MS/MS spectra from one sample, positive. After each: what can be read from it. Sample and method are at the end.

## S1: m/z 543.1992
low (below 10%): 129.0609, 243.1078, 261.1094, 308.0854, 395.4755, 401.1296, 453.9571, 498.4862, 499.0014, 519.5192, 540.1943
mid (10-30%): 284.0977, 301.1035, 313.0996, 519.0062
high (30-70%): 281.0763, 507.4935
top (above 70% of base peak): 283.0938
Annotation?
Ion formula C30H32NaO8+; adduct and structure open. This scan alone may not settle the call. RT 4.0 min.

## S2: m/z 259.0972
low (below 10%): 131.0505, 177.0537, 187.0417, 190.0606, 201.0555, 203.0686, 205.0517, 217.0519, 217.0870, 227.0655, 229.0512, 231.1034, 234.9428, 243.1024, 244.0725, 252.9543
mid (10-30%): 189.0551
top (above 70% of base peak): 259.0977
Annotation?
Ion formula C15H15O4+; adduct and structure open. This scan alone may not settle the call. RT 4.0 min.

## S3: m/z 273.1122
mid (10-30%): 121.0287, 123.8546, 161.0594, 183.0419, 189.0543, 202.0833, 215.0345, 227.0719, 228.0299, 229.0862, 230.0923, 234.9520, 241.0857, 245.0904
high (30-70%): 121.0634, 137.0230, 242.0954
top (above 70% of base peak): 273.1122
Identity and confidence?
Ion formula probably C16H17O4+. This scan alone may not settle the call. RT 4.0 min.

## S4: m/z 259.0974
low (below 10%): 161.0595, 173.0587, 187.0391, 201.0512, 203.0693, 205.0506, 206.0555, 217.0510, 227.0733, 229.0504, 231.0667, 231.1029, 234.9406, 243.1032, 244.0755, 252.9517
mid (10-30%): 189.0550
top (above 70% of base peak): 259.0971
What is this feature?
Likely formula C15H14O4 ([M+H]+, ion C15H15O4+). RT 4.0 min.

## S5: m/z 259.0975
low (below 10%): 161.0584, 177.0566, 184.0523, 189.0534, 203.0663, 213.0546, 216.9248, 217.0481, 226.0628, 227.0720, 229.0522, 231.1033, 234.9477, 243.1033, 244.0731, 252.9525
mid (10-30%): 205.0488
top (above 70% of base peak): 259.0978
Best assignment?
Ion formula C15H15O4+; adduct and structure open. This scan alone may not settle the call. RT 4.1 min.

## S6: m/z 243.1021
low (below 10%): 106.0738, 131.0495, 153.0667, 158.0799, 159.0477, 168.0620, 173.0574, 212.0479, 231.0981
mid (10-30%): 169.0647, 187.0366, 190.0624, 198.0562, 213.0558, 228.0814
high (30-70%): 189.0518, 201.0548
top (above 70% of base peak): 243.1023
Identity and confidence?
Ion formula C15H15O3+; adduct and structure open. This scan alone may not settle the call. RT 4.1 min.

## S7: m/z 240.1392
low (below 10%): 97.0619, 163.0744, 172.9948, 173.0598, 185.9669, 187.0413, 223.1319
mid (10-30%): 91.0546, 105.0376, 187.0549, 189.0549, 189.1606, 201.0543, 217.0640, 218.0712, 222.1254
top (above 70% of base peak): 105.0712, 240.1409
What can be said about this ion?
Low-mass fragments fit 91.0546 C7H7+. RT 4.1 min.

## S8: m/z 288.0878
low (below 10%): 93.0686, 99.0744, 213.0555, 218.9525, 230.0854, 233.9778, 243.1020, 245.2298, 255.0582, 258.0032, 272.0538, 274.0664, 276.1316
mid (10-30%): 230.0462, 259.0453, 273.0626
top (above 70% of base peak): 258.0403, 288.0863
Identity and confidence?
Likely formula C15H13NO5 ([M+H]+, ion C15H14NO5+). RT 4.1 min.
Peak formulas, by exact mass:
  288.0863 = C15H14NO5+ precursor
  258.0403 = C13H8NO5+ (C2H6 lost)
  230.0462 = C12H8NO4+ (C3H6O lost)
  213.0555 = C13H9O3+ (C2H5NO2 lost)
Chance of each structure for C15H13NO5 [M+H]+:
  16% Citrusinine II, COc1c(O)cc(O)c2c(=O)c3cccc(O)c3n(C)c12
  10% Grandisine III, COc1c(O)ccc2c(=O)c3c(O)cc(O)cc3n(C)c12
  4% 1,5-dihydroxy-3,4-dimethoxy-10H-acridin-9-one, COc1cc(O)c2c(=O)c3cccc(O)c3[nH]c2c1OC
  3% 2-(4,8-dimethoxyfuro[2,3-b]quinolin-7-yl)oxyacetaldehyde, COc1c2ccoc2nc2c(OC)c(OCC=O)ccc12
  3% 1,3,5-trihydroxy-2-methoxy-10-methylacridin-9-one, COc1c(O)cc2c(c1O)c(=O)c1cccc(O)c1n2C
  64% something else

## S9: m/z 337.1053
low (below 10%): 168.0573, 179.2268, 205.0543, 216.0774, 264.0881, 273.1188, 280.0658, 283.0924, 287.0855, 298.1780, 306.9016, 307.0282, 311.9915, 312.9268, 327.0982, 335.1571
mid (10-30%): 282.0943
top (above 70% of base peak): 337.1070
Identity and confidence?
Ion formula probably C18H18NaO5+. This ion alone may not settle the call. RT 4.1 min.

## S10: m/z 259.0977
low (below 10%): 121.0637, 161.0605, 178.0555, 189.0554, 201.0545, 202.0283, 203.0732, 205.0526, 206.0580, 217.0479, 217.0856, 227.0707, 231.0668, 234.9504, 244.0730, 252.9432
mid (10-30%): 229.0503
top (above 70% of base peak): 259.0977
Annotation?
Ion formula C15H15O4+; adduct and structure open. RT 4.1 min.

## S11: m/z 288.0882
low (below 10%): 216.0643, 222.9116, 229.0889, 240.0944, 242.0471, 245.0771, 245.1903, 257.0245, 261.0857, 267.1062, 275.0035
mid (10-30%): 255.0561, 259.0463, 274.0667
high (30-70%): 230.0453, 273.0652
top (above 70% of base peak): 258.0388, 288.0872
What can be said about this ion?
Ion formula probably C15H14NO5+. RT 4.1 min.

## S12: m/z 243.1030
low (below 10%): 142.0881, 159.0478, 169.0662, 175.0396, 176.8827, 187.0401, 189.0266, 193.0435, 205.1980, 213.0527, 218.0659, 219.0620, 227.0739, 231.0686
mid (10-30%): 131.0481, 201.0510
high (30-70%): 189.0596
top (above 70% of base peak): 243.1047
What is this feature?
Mass differences fit C4H8 to 187.0401, C5H8 to 175.0396. RT 4.1 min.

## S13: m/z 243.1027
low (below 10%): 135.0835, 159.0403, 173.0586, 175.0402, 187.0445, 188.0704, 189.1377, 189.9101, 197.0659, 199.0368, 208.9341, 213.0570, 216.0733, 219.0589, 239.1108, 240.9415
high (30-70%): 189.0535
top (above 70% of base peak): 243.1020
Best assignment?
Ion formula probably C15H15O3+. RT 4.1 min.

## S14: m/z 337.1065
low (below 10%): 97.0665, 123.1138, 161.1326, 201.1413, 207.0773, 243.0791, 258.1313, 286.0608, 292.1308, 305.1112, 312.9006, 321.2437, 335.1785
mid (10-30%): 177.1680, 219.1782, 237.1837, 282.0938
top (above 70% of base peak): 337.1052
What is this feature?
Ion formula probably C18H18NaO5+. This ion alone may not settle the call. RT 4.3 min.

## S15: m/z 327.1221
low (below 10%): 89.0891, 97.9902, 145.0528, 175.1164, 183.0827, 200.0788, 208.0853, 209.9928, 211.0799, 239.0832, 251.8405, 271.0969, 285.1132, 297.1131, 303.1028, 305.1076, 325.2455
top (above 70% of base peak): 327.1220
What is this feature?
Not annotated. RT 4.3 min.

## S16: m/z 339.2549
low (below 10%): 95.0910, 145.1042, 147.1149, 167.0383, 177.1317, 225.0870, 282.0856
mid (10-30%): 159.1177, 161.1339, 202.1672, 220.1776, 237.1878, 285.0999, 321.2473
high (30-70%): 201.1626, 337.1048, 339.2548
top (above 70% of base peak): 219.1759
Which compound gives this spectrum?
Ion formula C20H35O4+; adduct and structure open. This scan alone may not settle the call. RT 4.3 min.

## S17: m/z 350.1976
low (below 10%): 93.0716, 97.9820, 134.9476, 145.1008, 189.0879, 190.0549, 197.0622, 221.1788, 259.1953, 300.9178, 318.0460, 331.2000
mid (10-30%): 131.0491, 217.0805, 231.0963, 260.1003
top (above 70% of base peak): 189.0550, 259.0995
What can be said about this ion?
Ion formula probably C19H28NO5+. RT 4.3 min.

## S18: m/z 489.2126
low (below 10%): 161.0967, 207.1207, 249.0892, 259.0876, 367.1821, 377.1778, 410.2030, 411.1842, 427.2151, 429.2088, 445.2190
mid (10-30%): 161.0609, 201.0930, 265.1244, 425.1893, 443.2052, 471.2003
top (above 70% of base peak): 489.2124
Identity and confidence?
Ion formula probably C26H33O9+. This scan alone may not settle the call. RT 4.3 min.

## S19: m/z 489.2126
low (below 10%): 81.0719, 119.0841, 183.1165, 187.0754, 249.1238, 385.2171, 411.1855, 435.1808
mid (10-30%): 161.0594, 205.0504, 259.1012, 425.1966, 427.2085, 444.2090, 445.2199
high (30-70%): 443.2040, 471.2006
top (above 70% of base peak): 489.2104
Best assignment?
Ion formula probably C26H33O9+. This scan alone may not settle the call. RT 4.3 min.

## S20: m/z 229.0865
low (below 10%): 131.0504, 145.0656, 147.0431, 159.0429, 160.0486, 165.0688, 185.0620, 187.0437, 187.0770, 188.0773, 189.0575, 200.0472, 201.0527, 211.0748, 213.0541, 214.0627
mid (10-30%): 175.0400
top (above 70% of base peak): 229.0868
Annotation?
Ion formula C14H13O3+; adduct and structure open. This scan alone may not settle the call. RT 4.4 min.

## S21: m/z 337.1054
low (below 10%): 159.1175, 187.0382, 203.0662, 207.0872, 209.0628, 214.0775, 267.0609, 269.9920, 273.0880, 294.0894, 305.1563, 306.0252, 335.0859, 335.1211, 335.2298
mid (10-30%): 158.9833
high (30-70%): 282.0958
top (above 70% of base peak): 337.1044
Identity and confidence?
Ion formula probably C18H18NaO5+. This ion alone may not settle the call. RT 4.4 min.

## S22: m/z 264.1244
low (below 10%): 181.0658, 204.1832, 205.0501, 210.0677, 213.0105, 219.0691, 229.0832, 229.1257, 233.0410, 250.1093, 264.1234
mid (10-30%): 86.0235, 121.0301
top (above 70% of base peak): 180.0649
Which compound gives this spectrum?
Ion formula probably C14H18NO4+. This scan alone may not settle the call. RT 4.4 min.

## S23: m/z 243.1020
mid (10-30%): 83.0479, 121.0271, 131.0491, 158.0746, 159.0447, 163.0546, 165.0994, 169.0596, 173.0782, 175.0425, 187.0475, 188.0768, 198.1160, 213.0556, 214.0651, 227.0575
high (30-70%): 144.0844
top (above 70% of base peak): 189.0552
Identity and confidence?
Low-mass fragments fit 131.0491 C9H7O+. RT 4.4 min.

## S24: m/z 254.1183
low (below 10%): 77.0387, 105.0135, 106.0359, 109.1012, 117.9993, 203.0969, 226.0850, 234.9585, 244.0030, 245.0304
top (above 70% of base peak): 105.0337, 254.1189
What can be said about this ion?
Ion formula C16H16NO2+; adduct and structure open. This scan alone may not settle the call. RT 4.4 min.
Peak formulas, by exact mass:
  254.1189 = C16H16NO2+ precursor
  105.0337 = C7H5O+

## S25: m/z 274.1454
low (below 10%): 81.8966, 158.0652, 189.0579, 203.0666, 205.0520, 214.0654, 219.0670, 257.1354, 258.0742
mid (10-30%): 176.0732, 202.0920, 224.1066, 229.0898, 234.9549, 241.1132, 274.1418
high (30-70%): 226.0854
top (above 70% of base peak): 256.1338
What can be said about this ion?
Likely formula C16H19NO3 ([M+H]+, ion C16H20NO3+). This scan alone may not settle the call. RT 4.4 min.
Peak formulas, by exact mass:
  274.1418 = C16H20NO3+ precursor
  256.1338 = C16H18NO2+ (H2O lost)
  224.1066 = C15H14NO+ (CH6O2 lost)
Chance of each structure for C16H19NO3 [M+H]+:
  40% COc1c(C=CC(C)(C)O)c(=O)n(C)c2ccccc12
  60% something else

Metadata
Source: Citrus sinensis
MS platform: maXis 4G
Study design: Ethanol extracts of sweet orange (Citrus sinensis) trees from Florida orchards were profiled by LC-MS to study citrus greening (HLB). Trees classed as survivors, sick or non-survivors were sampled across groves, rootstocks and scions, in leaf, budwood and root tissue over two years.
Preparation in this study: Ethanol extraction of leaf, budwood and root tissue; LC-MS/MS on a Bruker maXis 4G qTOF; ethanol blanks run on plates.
Run details: material: Roots; genotype: rootstock Sour Orange; health: Survivor; strain: Parson Brown scion; setting: orchard grove; extract: ethanol; disease rating: 2
Data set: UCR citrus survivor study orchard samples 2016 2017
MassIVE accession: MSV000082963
